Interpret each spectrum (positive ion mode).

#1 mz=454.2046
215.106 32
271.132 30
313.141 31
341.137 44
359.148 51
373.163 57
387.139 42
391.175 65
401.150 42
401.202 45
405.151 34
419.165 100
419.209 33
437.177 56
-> No formula scored well. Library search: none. Observed at 6.5 min.

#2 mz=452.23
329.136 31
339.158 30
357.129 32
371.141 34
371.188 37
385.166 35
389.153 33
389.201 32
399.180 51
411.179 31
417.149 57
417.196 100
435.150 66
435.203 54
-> No formula scored well. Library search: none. Observed at 6.5 min.

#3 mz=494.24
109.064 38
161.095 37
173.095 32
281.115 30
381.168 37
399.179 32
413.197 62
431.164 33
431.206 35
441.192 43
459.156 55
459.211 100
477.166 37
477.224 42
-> Fragments with one fitting formula: 109.064 C7H9O+. No formula scored well. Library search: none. Observed at 6.6 min.

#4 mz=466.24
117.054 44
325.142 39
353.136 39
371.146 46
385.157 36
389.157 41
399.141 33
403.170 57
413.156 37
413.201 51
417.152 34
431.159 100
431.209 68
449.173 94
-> Fragments with one fitting formula: 117.054 C5H9O3+. No formula scored well. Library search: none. Observed at 6.6 min.

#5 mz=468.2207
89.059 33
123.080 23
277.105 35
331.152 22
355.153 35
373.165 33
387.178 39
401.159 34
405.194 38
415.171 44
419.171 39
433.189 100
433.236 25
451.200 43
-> Fragments with one fitting formula: 123.080 C8H11O+, 89.059 C4H9O2+. No formula scored well. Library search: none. Observed at 6.6 min.

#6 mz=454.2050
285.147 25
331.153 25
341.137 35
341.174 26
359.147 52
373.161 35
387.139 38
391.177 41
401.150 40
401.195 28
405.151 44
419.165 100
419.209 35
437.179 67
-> No formula scored well. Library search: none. Observed at 6.6 min.

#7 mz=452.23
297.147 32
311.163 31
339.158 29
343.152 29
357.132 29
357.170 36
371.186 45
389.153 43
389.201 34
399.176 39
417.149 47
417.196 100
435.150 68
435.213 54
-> No formula scored well. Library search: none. Observed at 6.6 min.

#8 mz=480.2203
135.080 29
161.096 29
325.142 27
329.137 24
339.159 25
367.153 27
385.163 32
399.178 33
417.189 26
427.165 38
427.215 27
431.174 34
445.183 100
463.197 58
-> Fragments with one fitting formula: 135.080 C9H11O+. No formula scored well. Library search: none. Observed at 6.6 min.

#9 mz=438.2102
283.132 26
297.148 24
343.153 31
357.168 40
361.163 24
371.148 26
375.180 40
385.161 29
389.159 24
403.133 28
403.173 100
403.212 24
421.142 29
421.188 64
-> No formula scored well. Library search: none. Observed at 6.6 min.

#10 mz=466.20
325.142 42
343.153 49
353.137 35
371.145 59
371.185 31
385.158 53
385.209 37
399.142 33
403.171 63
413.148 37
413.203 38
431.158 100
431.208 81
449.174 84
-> Likely calcium adduct ion: CaC18H38N2O7S+. Observed at 6.6 min.

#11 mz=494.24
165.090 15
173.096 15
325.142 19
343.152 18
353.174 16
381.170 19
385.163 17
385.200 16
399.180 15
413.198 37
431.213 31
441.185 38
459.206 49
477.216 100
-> Fragments with one fitting formula: 165.090 C10H13O2+. No formula scored well. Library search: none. Observed at 6.7 min.

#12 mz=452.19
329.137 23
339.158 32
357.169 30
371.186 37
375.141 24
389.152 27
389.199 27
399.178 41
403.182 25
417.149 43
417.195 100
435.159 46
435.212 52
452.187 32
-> No formula scored well. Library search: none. Observed at 6.7 min.

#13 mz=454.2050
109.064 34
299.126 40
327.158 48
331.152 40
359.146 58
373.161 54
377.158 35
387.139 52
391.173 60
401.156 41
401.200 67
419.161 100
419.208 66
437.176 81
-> Fragments with one fitting formula: 109.064 C7H9O+. No formula scored well. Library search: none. Observed at 6.7 min.

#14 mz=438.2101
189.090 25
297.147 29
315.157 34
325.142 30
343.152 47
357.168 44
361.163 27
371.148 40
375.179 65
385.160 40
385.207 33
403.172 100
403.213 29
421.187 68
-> No formula scored well. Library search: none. Observed at 6.7 min.

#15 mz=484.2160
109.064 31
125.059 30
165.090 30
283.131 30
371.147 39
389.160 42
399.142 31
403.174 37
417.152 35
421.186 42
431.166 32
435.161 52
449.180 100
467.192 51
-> Fragments with one fitting formula: 125.059 C7H9O2+, 109.064 C7H9O+. No formula scored well. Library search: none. Observed at 6.7 min.

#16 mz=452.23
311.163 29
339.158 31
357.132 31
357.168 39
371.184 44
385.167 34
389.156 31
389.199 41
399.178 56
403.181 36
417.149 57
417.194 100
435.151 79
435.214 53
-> No formula scored well. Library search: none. Observed at 6.8 min.

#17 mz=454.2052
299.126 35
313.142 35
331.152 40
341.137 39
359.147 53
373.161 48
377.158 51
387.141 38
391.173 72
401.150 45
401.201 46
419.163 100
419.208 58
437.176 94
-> No formula scored well. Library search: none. Observed at 6.8 min.

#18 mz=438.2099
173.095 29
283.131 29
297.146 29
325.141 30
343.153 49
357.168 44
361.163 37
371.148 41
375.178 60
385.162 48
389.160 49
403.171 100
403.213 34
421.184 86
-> No formula scored well. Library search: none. Observed at 6.8 min.

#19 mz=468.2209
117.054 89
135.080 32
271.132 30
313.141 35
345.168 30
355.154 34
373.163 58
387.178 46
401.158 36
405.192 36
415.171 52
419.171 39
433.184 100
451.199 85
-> Fragments with one fitting formula: 135.080 C9H11O+, 117.054 C5H9O3+. No formula scored well. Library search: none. Observed at 6.8 min.

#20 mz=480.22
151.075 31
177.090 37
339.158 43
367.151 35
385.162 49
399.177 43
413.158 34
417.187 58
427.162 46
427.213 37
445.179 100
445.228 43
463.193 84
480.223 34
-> Fragments with one fitting formula: 151.075 C9H11O2+. No formula scored well. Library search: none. Observed at 6.9 min.

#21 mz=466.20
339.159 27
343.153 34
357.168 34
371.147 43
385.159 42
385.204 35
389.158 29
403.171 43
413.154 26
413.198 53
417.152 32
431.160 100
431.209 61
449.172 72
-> Likely calcium adduct ion: CaC18H38N2O7S+. Observed at 6.9 min.

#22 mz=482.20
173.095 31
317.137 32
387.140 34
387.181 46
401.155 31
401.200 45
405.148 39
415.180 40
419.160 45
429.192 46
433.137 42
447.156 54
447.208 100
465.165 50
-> No formula scored well. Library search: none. Observed at 6.9 min.

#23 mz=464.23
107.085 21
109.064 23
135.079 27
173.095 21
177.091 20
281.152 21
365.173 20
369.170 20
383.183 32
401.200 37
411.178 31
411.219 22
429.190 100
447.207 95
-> Fragments with one fitting formula: 135.079 C9H11O+, 109.064 C7H9O+, 107.085 C8H11+. No formula scored well. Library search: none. Observed at 6.9 min.

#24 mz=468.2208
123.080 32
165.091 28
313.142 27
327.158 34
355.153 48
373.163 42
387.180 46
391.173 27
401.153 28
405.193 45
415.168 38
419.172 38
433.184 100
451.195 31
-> Fragments with one fitting formula: 165.091 C10H13O2+, 123.080 C8H11O+. No formula scored well. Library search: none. Observed at 6.9 min.

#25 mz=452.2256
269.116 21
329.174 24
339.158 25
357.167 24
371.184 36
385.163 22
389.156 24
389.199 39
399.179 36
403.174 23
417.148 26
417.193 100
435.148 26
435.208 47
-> No formula scored well. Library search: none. Observed at 7.0 min.

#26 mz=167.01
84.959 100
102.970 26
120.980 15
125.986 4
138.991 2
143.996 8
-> Likely calcium adduct ion: CaC3H8N2O2Na+. Observed at 7.0 min.

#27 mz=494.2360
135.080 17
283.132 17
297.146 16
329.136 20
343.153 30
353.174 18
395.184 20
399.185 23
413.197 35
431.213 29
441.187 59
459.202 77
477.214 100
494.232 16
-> Fragments with one fitting formula: 135.080 C9H11O+. No formula scored well. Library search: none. Observed at 7.0 min.

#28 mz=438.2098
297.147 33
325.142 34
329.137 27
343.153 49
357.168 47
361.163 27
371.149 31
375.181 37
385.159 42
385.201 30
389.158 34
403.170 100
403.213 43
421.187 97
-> No formula scored well. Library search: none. Observed at 7.0 min.

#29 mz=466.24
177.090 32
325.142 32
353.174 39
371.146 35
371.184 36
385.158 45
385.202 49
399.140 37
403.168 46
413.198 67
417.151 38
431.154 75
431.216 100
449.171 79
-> No formula scored well. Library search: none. Observed at 7.0 min.

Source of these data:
Source given for the study: environmental samples
Mass spectrometer: Q Exactive
Study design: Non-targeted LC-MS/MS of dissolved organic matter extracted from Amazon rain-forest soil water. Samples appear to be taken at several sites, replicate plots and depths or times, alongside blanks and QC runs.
Material: soil dissolved organic matter
Extract: solid phase extraction (PPL), methanol
Method: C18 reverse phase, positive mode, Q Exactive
Setting: Amazon rain-forest soil
Study: Soil DOM
MassIVE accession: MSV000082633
